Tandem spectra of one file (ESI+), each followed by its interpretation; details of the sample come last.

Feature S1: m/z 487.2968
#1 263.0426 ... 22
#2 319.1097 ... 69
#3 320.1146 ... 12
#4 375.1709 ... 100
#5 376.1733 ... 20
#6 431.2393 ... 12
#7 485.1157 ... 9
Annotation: [M+H]+ of C29H43O4P; best candidate, uncertain: CC(C)(C)c1cc2c(c(C(C)(C)C)c1)OP(=O)(O)Oc1c(cc(C(C)(C)C)cc1C(C)(C)C)C2. Class: Organic phosphoric acids and derivatives. RT = 503 s.
Peak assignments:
- m/z 375.1709 C21H28O4P+
- m/z 319.1097 C17H20O4P+
Candidates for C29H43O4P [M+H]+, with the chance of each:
- CC(C)(C)c1cc2c(c(C(C)(C)C)c1)OP(=O)(O)Oc1c(cc(C(C)(C)C)cc1C(C)(C)C)C2: 58%
- other: 42%

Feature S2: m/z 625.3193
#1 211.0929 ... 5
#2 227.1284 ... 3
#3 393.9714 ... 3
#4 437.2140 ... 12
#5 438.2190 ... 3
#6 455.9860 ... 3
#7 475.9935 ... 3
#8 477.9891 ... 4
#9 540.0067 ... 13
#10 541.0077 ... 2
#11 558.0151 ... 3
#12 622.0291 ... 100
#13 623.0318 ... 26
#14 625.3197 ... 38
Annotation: Tentative composition C30H50NaO12+. A better scan would help confirm this. Some main peaks are unassigned, so the spectrum may be mixed. RT = 384 s

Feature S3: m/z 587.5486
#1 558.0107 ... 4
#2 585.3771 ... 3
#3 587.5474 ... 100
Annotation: Ion formula C36H72N2NaO2+; adduct and structure open. Another ion of the same compound would help confirm this. RT = 551 s

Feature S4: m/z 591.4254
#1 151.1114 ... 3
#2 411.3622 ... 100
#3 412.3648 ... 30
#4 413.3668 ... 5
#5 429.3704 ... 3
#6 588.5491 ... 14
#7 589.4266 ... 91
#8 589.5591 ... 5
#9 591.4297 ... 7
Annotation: Ion C35H59O7+, likely [M+H]+ of C35H58O7; structure open. Some main peaks are unassigned, so the spectrum may be mixed. RT = 510 s

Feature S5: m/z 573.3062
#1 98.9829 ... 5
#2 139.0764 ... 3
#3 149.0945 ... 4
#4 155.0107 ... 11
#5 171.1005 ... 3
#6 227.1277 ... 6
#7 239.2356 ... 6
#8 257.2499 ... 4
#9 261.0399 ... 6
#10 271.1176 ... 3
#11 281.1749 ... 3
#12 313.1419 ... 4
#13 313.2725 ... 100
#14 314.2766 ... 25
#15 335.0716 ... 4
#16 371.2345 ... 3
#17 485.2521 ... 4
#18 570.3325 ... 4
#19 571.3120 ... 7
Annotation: Likely the lipid LPI 16:0 (C25H49O12P, [M+H]+). RT = 411 s.
Peak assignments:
- m/z 335.0716 C9H20O11P+
- m/z 313.2725 C19H37O3+
- m/z 261.0399 C13H9O6+
- m/z 239.2356 C16H31O+
- m/z 227.1277 C12H19O4+
- m/z 155.0107 C3H8O5P+

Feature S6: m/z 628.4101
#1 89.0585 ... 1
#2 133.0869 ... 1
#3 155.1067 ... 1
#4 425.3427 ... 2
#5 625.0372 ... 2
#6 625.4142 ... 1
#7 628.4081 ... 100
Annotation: Tentative composition C30H62NO10S+. RT = 535 s

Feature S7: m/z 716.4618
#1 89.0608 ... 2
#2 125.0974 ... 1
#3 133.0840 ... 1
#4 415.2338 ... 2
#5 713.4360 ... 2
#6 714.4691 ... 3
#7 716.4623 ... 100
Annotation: Tentative composition C34H70NO12S+. A better scan would help confirm this. RT = 530 s

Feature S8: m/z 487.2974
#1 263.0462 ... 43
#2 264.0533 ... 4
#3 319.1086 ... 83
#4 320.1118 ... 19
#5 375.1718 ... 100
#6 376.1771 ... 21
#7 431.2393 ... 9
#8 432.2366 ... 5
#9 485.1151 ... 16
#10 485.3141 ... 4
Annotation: [M+H]+ of C29H43O4P; best candidate, uncertain: CC(C)(C)c1cc2c(c(C(C)(C)C)c1)OP(=O)(O)Oc1c(cc(C(C)(C)C)cc1C(C)(C)C)C2. Class: Organic phosphoric acids and derivatives. RT = 501 s.
Peak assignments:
- m/z 375.1718 C21H28O4P+
- m/z 319.1086 C17H20O4P+
- m/z 263.0462 C13H12O4P+
Candidates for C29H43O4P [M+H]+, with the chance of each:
- CC(C)(C)c1cc2c(c(C(C)(C)C)c1)OP(=O)(O)Oc1c(cc(C(C)(C)C)cc1C(C)(C)C)C2: 58%
- other: 42%

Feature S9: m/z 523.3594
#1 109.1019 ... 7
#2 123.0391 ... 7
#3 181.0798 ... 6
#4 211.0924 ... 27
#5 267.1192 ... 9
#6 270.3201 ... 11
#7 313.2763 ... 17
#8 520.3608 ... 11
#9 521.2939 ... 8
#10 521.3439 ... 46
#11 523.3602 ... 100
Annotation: Tentative composition C28H52NaO7+. A better scan would help confirm this. RT = 546 s

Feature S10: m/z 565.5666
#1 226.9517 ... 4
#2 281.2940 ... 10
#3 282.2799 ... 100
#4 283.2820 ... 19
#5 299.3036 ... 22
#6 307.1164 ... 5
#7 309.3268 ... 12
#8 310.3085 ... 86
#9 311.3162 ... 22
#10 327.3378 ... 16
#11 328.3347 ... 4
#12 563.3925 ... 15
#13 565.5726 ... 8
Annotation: [M+H]+ of C36H72N2O2; probably N-[2-(hexadecanoylamino)ethyl]octadecanamide, CCCCCCCCCCCCCCCCCC(=O)NCCNC(=O)CCCCCCCCCCCCCCC or a near isomer. Class: Fatty Acyls. RT = 554 s.
Peak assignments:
- m/z 565.5726 C36H73N2O2+ precursor
- m/z 327.3378 C20H43N2O+
- m/z 310.3085 C20H40NO+
- m/z 309.3268 C20H41N2+
- m/z 299.3036 C18H39N2O+
- m/z 282.2799 C18H36NO+
- m/z 281.2940 C18H37N2+
Candidates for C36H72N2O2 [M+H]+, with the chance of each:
- N-[2-(hexadecanoylamino)ethyl]octadecanamide, CCCCCCCCCCCCCCCCCC(=O)NCCNC(=O)CCCCCCCCCCCCCCC: 73%
- other: 27%

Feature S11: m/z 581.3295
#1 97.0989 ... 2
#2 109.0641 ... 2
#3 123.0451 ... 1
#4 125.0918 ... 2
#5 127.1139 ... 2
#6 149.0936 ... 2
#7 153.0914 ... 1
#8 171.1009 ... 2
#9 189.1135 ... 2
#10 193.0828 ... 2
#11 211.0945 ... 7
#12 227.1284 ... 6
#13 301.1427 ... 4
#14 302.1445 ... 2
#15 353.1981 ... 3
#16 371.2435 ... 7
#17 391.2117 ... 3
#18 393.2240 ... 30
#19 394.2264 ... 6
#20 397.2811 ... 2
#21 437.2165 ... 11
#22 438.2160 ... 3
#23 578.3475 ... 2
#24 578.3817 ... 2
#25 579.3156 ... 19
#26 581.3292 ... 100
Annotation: Tentative composition C29H50NaO10+. RT = 454 s.
Peak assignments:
- m/z 581.3292 C29H50NaO10+ precursor
- m/z 437.2165 C21H34NaO8+
- m/z 397.2811 C19H41O8+
- m/z 393.2240 C20H34NaO6+
- m/z 391.2117 C20H32NaO6+
- m/z 353.1981 C19H29O6+
- m/z 227.1284 C12H19O4+
- m/z 211.0945 C9H16NaO4+
- m/z 193.0828 C9H14NaO3+
- m/z 189.1135 C9H17O4+
- m/z 171.1009 C9H15O3+
- m/z 153.0914 C9H13O2+
- m/z 149.0936 C8H14NaO+
- m/z 123.0451 C7H7O2+
- m/z 109.0641 C7H9O+

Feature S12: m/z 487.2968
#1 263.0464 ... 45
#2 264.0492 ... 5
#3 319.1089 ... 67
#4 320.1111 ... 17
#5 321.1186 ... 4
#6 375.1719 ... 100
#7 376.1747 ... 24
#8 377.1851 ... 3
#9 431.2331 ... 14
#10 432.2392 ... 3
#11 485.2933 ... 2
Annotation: [M+H]+ of C29H43O4P; best candidate, uncertain: CC(C)(C)c1cc2c(c(C(C)(C)C)c1)OP(=O)(O)Oc1c(cc(C(C)(C)C)cc1C(C)(C)C)C2. Class: Organic phosphoric acids and derivatives. RT = 496 s.
Peak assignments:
- m/z 431.2331 C25H36O4P+ loss of C4H8
- m/z 375.1719 C21H28O4P+
- m/z 319.1089 C17H20O4P+
- m/z 263.0464 C13H12O4P+
Candidates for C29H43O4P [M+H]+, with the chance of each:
- CC(C)(C)c1cc2c(c(C(C)(C)C)c1)OP(=O)(O)Oc1c(cc(C(C)(C)C)cc1C(C)(C)C)C2: 53%
- CC(C)(C)c1ccc2c(C(C)(C)C)c1Cc1c(C(C)(C)C)ccc(c1C(C)(C)C)OP(=O)(O)O2: 4%
- COP1(=O)Oc2c(cc(C(C)(C)C)cc2C(C)(C)C)-c2cc(C(C)(C)C)cc(C(C)(C)C)c2O1: 4%
- CC(C)(C)c1cc2c(c(C(C)(C)C)c1)Cc1c(cc(C(C)(C)C)cc1C(C)(C)C)OP(=O)(O)O2: 4%
- other: 35%

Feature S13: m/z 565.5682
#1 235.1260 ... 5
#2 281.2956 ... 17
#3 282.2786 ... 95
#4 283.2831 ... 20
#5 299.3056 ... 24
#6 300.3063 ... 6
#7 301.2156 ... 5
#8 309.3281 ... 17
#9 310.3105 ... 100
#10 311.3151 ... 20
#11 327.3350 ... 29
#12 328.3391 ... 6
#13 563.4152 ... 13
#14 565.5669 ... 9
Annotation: [M+H]+ of C36H72N2O2; probably N-[2-(hexadecanoylamino)ethyl]octadecanamide, CCCCCCCCCCCCCCCCCC(=O)NCCNC(=O)CCCCCCCCCCCCCCC or a near isomer. Class: Fatty Acyls. RT = 552 s.
Peak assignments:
- m/z 565.5669 C36H73N2O2+ precursor
- m/z 327.3350 C20H43N2O+
- m/z 310.3105 C20H40NO+
- m/z 309.3281 C20H41N2+
- m/z 299.3056 C18H39N2O+
- m/z 282.2786 C18H36NO+
- m/z 281.2956 C18H37N2+
Candidates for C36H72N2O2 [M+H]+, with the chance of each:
- N-[2-(hexadecanoylamino)ethyl]octadecanamide, CCCCCCCCCCCCCCCCCC(=O)NCCNC(=O)CCCCCCCCCCCCCCC: 73%
- other: 27%

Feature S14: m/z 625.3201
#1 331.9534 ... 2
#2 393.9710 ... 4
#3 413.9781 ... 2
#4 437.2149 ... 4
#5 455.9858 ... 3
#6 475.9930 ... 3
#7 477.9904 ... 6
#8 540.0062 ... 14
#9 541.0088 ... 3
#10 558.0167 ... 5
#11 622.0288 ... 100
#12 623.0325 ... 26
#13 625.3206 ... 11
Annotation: Tentative composition C30H50NaO12+. A better scan would help confirm this. Some main peaks are unassigned, so the spectrum may be mixed. RT = 385 s

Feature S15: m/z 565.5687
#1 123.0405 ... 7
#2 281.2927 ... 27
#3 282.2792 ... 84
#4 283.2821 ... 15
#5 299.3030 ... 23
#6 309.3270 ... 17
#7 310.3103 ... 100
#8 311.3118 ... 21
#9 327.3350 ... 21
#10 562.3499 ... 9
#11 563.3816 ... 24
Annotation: Tentative composition C36H73N2O2+. The call may need more than this one scan. RT = 546 s.
Peak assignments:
- m/z 327.3350 C20H43N2O+
- m/z 310.3103 C20H40NO+
- m/z 309.3270 C20H41N2+
- m/z 282.2792 C18H36NO+
Candidates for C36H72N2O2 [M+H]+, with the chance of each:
- N-[2-(hexadecanoylamino)ethyl]octadecanamide, CCCCCCCCCCCCCCCCCC(=O)NCCNC(=O)CCCCCCCCCCCCCCC: 11%
- CCCCCCCCCCCCCCCC(=O)NCCN(CC)C(=O)CCCCCCCCCCCCCCC (in silico): 5%
- other: 84%

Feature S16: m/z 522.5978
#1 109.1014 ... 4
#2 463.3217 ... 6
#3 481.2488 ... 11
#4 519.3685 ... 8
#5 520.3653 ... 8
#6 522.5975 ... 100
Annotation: Tentative composition C36H76N+. RT = 556 s

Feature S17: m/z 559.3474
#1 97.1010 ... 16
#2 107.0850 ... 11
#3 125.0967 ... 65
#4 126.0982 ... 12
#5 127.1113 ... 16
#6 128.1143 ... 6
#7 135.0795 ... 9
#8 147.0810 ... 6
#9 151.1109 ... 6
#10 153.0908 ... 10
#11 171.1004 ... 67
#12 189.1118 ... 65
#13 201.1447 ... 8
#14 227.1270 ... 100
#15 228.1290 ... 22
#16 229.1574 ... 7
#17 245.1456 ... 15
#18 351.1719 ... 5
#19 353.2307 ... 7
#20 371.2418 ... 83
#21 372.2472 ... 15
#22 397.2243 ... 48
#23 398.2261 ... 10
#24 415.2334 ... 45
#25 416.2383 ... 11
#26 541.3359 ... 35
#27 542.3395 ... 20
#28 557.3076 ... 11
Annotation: Tentative composition C29H51O10+. RT = 456 s.
Peak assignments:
- m/z 541.3359 C29H49O9+ loss of H2O
- m/z 415.2334 C21H35O8+
- m/z 397.2243 C21H33O7+
- m/z 371.2418 C20H35O6+
- m/z 353.2307 C20H33O5+
- m/z 229.1574 C16H21O+
- m/z 227.1270 C12H19O4+
- m/z 189.1118 C9H17O4+
- m/z 171.1004 C9H15O3+
- m/z 153.0908 C9H13O2+
- m/z 151.1109 C10H15O+
- m/z 147.0810 C10H11O+
- m/z 135.0795 C9H11O+
- m/z 127.1113 C8H15O+
- m/z 125.0967 C8H13O+
- m/z 107.0850 C8H11+
- m/z 97.1010 C7H13+

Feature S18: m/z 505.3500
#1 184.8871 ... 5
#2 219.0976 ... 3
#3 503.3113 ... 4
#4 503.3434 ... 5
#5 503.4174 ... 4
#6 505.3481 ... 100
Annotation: Tentative composition C30H49O6+. A better scan would help confirm this. RT = 567 s

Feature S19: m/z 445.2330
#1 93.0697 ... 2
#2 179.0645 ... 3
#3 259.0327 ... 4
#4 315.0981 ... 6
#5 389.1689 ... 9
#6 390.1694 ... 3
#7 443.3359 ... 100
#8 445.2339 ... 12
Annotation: Ion formula C20H39NaO7P+; adduct and structure open. Another ion of the same compound would help confirm this. Some main peaks are unassigned, so the spectrum may be mixed. RT = 485 s

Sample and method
Species: Homo sapiens
Acquired on: maXis
Study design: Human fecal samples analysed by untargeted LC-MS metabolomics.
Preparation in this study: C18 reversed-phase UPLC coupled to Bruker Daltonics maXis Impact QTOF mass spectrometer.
Material: feces
Method: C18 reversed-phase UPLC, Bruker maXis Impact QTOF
Data set: ONR - Human- QTOF
Accession: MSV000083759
